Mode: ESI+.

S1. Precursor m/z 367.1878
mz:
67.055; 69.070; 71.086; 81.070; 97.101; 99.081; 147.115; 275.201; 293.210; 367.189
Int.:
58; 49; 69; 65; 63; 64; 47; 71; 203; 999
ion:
C5H7+; C5H9+; C5H11+; C6H9+; C7H13+; C6H11O+; -; C18H27O2+ (loss of C3HNaO2); -; C21H28NaO4+ precursor
Best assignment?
Best ion formula, uncertain: C21H28NaO4+. Eluted at 5.4 min.
Possible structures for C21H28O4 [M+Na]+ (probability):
11-Nor-9-carboxy-.DELTA.9-THC, CCCCCc1cc(O)c2c(c1)OC(C)(C)C1CCC(C(=O)O)=CC21 33%
something else 67%

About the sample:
Organism or sample type: Mus musculus
Instrument: Q Exactive
Preparation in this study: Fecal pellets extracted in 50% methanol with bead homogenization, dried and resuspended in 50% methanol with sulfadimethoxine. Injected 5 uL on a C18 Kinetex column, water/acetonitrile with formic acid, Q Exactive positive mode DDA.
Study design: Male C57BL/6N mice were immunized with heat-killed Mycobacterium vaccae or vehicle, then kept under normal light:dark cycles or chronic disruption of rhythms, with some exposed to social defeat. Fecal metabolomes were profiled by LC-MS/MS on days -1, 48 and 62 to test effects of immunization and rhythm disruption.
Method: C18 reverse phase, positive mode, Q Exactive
Social defeat: SD
Time: day 48
Setting: chronic disruption of rhythms
Treatment: vehicle (borate-buffered saline)
Material: feces
Latitude and longitude as deposited: 40.10 N, 107.25 W
Strain: C57BL/6N
Dataset: ONR Primary - Stool
MassIVE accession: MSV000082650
